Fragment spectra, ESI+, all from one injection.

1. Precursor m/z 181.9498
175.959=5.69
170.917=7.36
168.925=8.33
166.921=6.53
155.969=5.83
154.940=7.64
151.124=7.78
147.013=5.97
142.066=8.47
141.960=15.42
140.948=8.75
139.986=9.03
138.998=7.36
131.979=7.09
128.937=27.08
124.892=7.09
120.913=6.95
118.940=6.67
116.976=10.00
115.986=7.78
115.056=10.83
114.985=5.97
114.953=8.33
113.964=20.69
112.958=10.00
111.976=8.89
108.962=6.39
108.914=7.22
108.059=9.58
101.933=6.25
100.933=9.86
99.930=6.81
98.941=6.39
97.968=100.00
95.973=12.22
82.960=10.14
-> Reads as inorganic or metal-containing ion. A better scan would help confirm this. Observed at 788 s.

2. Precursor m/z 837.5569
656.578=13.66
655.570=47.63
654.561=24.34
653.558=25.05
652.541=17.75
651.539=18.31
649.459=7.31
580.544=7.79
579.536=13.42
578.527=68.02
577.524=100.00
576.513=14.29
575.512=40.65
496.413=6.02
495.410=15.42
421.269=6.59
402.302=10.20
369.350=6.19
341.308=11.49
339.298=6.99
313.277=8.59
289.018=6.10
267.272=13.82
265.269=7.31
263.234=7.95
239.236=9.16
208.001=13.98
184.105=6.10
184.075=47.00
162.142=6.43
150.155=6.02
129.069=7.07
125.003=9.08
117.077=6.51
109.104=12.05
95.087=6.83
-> By mass alone: 129.069 C10H9+. Observed at 693 s.

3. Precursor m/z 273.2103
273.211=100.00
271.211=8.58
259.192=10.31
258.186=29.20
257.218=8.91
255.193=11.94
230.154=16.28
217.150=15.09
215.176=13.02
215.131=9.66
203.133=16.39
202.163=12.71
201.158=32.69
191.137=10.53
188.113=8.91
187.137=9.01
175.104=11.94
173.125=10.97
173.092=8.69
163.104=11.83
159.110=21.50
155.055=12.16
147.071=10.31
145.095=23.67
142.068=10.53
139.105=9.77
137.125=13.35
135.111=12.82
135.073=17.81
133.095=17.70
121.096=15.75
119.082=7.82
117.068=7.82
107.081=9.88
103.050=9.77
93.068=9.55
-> No annotation. Observed at 647 s.

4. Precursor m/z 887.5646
630.548=6.89
629.547=17.47 (C41H73O4+)
628.538=47.07
627.533=100.00 (C41H71O4+)
626.514=4.01
625.511=9.53
606.550=6.93
605.552=6.03 (C39H73O4+)
603.537=7.43 (C39H71O4+)
395.313=8.95 (C24H43O4+)
362.289=4.01
361.276=3.61
342.305=21.47
341.304=42.33 (C21H41O3+)
287.240=3.61
284.027=4.69
283.994=3.97
283.018=28.81 (C8H12O9P+)
269.225=9.81 (C20H29+)
267.266=5.09 (C18H35O+)
265.254=4.44 (C18H33O+)
245.226=4.11 (C18H29+)
203.178=14.47 (C15H23+)
187.150=3.72
171.119=4.40
165.163=4.58 (C12H21+)
163.149=4.84 (C12H19+)
161.131=7.07 (C12H17+)
143.088=3.79
133.101=8.59 (C10H13+)
131.087=4.22
123.115=7.29 (C9H15+)
121.101=4.11 (C9H13+)
110.104=4.04
109.103=3.93
95.085=7.00 (C7H11+)
-> Best ion formula, uncertain: C47H84O13P+. A better scan would help confirm this. Observed at 696 s.

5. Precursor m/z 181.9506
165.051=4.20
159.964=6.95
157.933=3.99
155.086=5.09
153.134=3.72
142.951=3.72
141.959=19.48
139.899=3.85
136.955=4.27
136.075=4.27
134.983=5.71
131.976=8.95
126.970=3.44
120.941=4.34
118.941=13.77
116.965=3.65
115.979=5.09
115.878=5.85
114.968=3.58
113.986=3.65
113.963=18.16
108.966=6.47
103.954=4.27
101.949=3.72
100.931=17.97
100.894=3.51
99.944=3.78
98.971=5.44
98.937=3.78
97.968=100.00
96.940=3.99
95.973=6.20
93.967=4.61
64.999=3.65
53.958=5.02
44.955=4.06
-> Reads as inorganic or metal-containing ion. Observed at 513 s.

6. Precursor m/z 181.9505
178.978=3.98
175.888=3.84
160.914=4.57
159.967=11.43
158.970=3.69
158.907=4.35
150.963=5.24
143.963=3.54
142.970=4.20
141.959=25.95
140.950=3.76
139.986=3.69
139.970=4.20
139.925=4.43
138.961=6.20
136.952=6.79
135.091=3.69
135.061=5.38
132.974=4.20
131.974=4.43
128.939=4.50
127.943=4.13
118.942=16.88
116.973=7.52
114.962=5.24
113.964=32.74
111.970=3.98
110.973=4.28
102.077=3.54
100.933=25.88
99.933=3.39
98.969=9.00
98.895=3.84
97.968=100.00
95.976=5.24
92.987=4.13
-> Reads as inorganic or metal-containing ion. Observed at 756 s.

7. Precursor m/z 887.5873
836.535=6.62
630.566=17.90
629.561=52.49
628.555=42.63
627.550=100.00
626.533=7.93
625.532=35.35
623.501=7.71
605.571=12.66
603.544=7.20
361.277=6.91
344.279=8.58 (C19H38NO4+)
343.269=7.56
342.315=12.73
341.314=54.83 (C20H41N2O2+)
339.295=11.78
287.248=7.56
285.032=6.40
283.025=18.32
269.236=9.38
268.279=8.80
267.276=14.83
203.184=13.67
191.177=6.91
184.077=23.41
173.134=6.84
163.154=6.47
135.122=8.95
133.103=10.98
129.074=8.58
123.120=6.54
123.086=7.42
119.088=9.67
109.103=8.58
107.085=6.54 (C8H11+)
105.074=8.00
-> Best ion formula, uncertain: C50H84N2O9P+. Observed at 623 s.

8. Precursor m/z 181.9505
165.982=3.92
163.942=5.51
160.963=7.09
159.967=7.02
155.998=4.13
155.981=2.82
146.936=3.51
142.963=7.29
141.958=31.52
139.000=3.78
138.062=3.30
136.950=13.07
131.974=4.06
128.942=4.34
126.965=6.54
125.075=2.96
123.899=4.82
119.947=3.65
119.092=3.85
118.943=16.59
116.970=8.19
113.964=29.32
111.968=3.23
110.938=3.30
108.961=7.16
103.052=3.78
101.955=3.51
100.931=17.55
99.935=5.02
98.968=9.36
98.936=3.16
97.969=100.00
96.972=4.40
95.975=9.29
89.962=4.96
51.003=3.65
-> Reads as inorganic or metal-containing ion. Observed at 757 s.

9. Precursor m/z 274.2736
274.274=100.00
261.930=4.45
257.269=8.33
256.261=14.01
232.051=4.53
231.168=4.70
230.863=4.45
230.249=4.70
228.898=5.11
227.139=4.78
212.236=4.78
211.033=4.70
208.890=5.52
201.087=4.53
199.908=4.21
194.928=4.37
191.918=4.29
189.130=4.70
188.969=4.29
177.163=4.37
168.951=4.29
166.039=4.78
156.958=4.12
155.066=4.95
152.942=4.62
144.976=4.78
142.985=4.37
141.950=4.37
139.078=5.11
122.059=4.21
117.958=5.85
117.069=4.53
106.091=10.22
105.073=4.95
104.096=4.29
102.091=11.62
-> The ion is C16H36NO2+. Observed at 598 s.

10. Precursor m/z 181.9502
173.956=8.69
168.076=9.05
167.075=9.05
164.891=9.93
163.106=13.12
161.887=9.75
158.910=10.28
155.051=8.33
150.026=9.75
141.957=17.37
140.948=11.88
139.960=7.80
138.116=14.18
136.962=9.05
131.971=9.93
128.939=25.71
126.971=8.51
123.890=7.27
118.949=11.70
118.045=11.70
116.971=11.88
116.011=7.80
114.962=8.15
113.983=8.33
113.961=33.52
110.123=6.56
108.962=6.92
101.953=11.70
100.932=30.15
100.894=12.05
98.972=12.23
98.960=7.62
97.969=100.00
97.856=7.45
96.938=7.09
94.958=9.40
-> Reads as inorganic or metal-containing ion. A better scan would help confirm this. Observed at 799 s.

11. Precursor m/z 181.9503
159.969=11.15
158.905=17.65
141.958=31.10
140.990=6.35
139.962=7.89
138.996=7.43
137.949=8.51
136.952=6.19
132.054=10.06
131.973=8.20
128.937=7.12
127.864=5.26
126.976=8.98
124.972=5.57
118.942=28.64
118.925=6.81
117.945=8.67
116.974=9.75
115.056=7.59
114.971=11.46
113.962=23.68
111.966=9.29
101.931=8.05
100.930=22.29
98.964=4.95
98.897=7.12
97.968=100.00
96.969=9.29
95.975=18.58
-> Reads as inorganic or metal-containing ion. Observed at 547 s.

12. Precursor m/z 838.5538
655.562=40.43 (C43H75O4+ (loss of C3H6NO6P))
654.553=26.29
653.549=93.02
652.533=36.55
651.531=90.19
606.685=11.04
583.340=12.44 (C31H52O8P+)
579.515=15.09 (C40H67O2+)
578.517=58.15
577.516=93.16 (C37H69O4+)
576.504=35.45
575.501=100.00 (C37H67O4+)
517.450=11.98
495.400=26.29 (C30H55O5+)
399.262=12.90 (C22H40O4P+)
394.029=11.20
389.297=16.64
354.296=22.55 (C21H40NO3+)
342.301=13.68 (C20H40NO3+)
341.303=22.24 (C21H41O3+)
339.293=22.40
322.108=10.89 (C19H16NO4+)
239.233=15.25
227.043=11.51
208.002=12.13
184.074=77.93
173.023=11.66
155.011=18.04 (C3H8O5P+)
147.117=20.06 (C11H15+)
146.980=13.84
133.102=19.75
120.956=13.38
119.082=14.77
109.100=17.58 (C8H13+)
109.067=10.73
95.086=15.87 (C7H11+)
-> Probably PS 40:5, C46H80NO10P, as [M+H]+. Observed at 462 s.

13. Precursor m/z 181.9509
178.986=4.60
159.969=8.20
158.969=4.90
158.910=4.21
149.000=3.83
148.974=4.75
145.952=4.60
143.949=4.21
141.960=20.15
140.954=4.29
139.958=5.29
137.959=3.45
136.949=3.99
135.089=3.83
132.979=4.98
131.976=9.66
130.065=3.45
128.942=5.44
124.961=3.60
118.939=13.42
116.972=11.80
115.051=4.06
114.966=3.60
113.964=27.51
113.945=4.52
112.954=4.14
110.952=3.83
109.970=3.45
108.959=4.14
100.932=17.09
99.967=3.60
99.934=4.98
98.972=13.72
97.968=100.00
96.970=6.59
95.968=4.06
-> Reads as inorganic or metal-containing ion. Observed at 533 s.

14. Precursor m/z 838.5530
716.169=8.50
657.563=10.08 (C39H77O7+ (loss of C7H4NO3P))
656.571=24.57
655.563=75.29 (C43H75O4+ (loss of C3H6NO6P))
654.552=25.02
653.547=54.00
652.529=15.52
651.535=33.86
605.546=9.97 (C39H73O4+)
579.528=12.34
578.520=70.21
577.518=100.00 (C37H69O4+)
576.503=13.37
575.493=19.48
474.821=7.70
437.724=7.81
385.268=8.95
354.361=7.70
351.143=11.32
344.164=8.61
341.303=9.97 (C21H41O3+)
340.248=7.93 (C19H34NO4+)
313.271=10.08 (C19H37O3+)
267.267=8.72 (C18H35O+)
265.254=11.78 (C18H33O+)
239.233=8.72
215.182=9.29
195.119=9.40
189.165=13.13
184.072=76.12
151.149=12.57
131.090=10.87
111.116=12.79 (C8H15+)
111.088=7.48
109.101=15.17 (C8H13+)
107.084=11.44
-> Probably PS 40:5, C46H80NO10P, as [M+H]+. Observed at 700 s.

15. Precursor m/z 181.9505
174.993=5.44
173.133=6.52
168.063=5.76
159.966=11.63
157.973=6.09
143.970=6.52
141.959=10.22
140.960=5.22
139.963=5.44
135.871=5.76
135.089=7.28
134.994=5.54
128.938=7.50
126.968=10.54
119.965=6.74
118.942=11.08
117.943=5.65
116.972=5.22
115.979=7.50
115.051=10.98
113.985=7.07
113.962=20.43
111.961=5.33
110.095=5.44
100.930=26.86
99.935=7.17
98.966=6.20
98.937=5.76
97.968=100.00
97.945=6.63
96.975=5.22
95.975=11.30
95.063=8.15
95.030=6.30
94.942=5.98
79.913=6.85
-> Reads as inorganic or metal-containing ion. Observed at 746 s.

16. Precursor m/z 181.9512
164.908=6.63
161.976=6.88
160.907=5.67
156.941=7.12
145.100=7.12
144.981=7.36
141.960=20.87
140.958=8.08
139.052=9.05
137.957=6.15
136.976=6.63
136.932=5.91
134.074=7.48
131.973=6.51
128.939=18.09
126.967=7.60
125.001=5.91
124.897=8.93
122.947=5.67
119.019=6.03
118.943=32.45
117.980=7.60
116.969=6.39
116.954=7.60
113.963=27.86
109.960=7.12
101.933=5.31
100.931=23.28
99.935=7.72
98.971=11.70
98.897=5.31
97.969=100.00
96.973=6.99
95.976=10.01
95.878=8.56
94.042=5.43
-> Reads as inorganic or metal-containing ion. Observed at 545 s.

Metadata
Mass spectrometer: maXis
Study design: Human gastrointestinal mucosal biopsies and stool were profiled by untargeted LC-MS metabolomics. Aqueous and organic extraction fractions were measured separately.
Sample metadata: method: aqueous extract, maXis; run type: blank
Study: Human dataset
